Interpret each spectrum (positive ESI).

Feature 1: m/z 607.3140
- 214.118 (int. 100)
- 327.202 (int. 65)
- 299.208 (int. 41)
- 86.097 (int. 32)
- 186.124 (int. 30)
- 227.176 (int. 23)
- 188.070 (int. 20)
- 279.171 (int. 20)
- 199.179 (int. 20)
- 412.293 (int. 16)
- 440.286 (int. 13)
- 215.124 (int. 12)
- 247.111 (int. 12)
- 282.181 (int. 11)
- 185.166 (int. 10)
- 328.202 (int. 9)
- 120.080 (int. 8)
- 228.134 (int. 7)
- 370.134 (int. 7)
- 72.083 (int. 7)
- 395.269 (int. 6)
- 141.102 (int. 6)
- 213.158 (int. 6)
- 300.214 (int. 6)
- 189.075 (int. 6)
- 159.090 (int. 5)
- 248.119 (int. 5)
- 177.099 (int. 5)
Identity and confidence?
Low-mass fragments fit 120.080 C8H10N+, 86.097 C5H12N+. tR 269 s.

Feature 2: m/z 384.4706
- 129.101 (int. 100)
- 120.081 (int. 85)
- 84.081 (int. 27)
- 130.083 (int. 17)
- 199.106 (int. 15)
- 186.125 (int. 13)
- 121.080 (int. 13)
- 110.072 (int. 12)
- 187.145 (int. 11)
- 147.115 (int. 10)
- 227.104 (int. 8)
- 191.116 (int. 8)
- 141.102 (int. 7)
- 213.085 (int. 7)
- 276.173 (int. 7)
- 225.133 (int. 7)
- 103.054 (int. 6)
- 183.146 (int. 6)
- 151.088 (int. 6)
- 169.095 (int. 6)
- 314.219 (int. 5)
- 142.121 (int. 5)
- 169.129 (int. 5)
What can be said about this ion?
Low-mass fragments fit 141.102 C7H13N2O+, 120.081 C8H10N+, 103.054 C8H7+, 84.081 C5H10N+. tR 235 s.

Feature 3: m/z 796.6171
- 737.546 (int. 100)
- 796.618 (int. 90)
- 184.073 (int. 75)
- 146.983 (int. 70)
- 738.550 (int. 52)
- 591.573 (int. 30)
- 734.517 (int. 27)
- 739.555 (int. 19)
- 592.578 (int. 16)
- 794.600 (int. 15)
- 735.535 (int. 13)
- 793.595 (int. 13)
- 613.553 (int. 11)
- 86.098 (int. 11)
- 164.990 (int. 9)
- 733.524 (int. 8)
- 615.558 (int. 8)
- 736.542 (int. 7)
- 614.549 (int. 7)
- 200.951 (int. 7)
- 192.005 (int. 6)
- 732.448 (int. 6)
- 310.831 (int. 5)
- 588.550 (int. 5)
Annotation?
Best ion formula, uncertain: C44H88NNaO7P+. tR 788 s.
Assigned peaks: 146.983 C2H5NaO4P+; 591.573 C39H75O3+; 614.549 C38H73NNaO3+; 737.546 C41H79NaO7P+ (C3H9N lost); 796.618 C44H88NNaO7P+ (precursor)

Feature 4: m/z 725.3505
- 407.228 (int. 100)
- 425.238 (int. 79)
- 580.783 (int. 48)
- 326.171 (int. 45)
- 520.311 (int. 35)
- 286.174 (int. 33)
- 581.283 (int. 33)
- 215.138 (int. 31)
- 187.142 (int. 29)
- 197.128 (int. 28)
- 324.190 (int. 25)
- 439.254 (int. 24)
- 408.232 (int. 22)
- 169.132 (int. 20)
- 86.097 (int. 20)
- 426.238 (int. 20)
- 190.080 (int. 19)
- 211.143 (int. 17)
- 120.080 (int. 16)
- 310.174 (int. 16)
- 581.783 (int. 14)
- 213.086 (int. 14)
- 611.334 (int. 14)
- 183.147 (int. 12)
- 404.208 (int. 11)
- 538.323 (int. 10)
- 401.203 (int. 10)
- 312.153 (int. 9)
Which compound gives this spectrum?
Low-mass fragments fit 120.080 C8H10N+. tR 237 s.

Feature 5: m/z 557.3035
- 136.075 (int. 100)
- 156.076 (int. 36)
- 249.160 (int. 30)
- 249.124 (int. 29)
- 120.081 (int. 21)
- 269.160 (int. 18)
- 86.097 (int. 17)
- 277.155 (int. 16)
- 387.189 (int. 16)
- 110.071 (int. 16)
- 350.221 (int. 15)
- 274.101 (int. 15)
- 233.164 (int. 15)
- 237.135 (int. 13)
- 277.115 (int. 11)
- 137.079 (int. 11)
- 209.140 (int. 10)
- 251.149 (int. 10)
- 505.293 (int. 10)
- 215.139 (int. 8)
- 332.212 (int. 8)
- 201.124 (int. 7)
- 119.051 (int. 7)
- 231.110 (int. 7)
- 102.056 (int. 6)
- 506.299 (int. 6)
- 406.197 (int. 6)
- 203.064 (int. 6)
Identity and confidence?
Low-mass fragments fit 156.076 C6H10N3O2+, 120.081 C8H10N+, 110.071 C5H8N3+, 86.097 C5H12N+. tR 303 s.

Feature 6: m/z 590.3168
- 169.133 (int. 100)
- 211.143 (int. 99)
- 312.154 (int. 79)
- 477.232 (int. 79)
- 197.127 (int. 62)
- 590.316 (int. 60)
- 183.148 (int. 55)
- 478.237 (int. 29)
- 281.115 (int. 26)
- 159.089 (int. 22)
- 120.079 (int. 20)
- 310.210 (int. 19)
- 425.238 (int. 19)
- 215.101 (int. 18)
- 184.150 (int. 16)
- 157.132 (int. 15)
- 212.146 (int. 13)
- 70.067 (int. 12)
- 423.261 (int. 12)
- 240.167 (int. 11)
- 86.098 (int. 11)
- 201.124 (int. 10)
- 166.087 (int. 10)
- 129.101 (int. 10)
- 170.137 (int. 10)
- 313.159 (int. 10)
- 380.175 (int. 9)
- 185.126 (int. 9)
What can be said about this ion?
No confident match or formula. tR 246 s.

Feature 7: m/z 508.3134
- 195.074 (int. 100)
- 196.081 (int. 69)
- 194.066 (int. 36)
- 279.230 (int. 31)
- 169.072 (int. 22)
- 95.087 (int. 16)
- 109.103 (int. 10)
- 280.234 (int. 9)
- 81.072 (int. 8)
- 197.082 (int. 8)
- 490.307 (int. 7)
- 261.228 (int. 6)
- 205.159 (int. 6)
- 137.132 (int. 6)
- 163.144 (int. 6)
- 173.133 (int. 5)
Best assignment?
Low-mass fragments fit 173.133 C13H17+, 163.144 C7H19N2O2+, 137.132 C10H17+. tR 308 s.

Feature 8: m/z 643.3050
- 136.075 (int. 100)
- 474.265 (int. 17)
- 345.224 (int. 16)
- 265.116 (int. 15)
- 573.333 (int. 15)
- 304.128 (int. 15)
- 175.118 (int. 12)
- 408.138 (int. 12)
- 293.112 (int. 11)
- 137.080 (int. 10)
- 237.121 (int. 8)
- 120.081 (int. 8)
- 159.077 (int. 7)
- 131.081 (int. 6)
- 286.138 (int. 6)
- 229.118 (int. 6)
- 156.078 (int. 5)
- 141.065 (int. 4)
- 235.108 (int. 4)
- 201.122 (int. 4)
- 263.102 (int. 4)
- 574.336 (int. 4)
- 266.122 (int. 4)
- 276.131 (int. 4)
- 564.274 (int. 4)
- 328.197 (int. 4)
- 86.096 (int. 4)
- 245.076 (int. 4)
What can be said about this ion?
Low-mass fragments fit 131.081 C5H11N2O2+, 120.081 C8H10N+. tR 243 s.

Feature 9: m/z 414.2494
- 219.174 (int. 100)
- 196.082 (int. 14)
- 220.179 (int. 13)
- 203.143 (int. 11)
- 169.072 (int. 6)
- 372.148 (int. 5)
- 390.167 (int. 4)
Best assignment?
Unknown. tR 357 s.

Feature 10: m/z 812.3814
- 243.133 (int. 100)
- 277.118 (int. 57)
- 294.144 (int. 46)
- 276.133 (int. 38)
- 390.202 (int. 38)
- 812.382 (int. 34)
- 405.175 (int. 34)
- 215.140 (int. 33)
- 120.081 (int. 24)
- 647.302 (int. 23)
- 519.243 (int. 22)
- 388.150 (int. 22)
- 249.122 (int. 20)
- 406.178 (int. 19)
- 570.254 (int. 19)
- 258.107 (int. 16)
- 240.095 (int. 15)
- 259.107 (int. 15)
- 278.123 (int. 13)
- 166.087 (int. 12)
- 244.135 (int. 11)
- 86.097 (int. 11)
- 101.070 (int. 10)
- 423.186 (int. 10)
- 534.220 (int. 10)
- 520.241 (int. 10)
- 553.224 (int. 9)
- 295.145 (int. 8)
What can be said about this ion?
Low-mass fragments fit 166.087 C9H12NO2+, 120.081 C8H10N+, 101.070 C4H9N2O+, 86.097 C5H12N+. tR 248 s.

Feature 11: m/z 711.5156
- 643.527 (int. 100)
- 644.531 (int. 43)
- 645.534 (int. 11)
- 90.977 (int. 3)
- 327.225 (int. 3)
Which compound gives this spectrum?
Ranked ion formulas (unconfirmed): C41H76O5PS+, score 0.10. tR 753 s.

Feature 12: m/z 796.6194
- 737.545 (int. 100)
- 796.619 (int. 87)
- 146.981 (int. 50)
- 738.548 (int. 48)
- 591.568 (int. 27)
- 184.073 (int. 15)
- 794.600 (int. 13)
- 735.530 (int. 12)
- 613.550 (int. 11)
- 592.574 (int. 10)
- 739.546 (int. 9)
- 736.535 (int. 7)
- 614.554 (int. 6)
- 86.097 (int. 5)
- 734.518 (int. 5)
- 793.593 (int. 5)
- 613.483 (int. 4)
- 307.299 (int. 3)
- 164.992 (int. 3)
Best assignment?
Best ion formula, uncertain: C44H88NNaO7P+. Class: Glycerophospholipids. tR 569 s.
Assigned peaks: 146.981 C2H5NaO4P+; 737.545 C41H79NaO7P+ (C3H9N lost); 796.619 C44H88NNaO7P+ (precursor)

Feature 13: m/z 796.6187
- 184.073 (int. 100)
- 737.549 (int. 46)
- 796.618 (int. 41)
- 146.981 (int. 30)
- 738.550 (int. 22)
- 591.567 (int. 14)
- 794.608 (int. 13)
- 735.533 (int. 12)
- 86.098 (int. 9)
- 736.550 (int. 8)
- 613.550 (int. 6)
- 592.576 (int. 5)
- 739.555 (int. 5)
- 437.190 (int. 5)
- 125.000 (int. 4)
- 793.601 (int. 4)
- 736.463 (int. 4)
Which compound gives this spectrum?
Best ion formula, uncertain: C44H88NNaO7P+. Class: Glycerophospholipids. tR 512 s.
Assigned peaks: 146.981 C2H5NaO4P+; 591.567 C37H76NaO3+; 737.549 C41H79NaO7P+ (C3H9N lost); 796.618 C44H88NNaO7P+ (precursor)

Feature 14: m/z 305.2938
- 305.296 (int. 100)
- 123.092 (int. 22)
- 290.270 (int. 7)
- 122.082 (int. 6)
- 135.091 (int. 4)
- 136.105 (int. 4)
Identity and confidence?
Low-mass fragments fit 135.091 C8H11N2+, 123.092 C7H11N2+. tR 595 s.

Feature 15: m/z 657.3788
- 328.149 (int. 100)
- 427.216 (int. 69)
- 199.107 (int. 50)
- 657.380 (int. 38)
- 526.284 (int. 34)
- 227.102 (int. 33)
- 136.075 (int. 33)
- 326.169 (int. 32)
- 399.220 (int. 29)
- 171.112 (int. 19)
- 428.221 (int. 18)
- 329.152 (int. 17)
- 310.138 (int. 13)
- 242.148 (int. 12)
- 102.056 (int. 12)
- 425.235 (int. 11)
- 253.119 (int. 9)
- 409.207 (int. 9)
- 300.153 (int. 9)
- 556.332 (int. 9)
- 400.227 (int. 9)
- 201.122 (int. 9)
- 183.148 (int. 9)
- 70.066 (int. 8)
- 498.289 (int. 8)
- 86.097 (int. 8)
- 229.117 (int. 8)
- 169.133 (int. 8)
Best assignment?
Low-mass fragments fit 102.056 C4H8NO2+, 86.097 C5H12N+. tR 234 s.

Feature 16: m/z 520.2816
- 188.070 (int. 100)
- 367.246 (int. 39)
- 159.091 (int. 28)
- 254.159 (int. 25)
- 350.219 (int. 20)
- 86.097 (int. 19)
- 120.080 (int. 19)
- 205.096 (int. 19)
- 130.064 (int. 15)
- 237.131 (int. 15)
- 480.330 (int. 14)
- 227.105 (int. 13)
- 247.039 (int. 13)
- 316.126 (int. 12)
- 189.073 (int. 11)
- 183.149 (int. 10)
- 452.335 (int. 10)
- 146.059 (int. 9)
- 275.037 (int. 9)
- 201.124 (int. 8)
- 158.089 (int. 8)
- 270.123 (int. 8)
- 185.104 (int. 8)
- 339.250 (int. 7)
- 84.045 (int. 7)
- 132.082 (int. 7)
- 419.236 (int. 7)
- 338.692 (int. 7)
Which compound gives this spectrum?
Low-mass fragments fit 132.082 C9H10N+, 130.064 C9H8N+, 120.080 C8H10N+, 86.097 C5H12N+, 84.045 C4H6NO+. tR 251 s.

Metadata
Source given for the study: food metagenome
Instrument: maXis
Run details: strain: conventional ground beef; method: C18 RP-UHPLC, positive ESI, maXis Impact; material: ground meat; extract: ethanol-water (19:1)
Study: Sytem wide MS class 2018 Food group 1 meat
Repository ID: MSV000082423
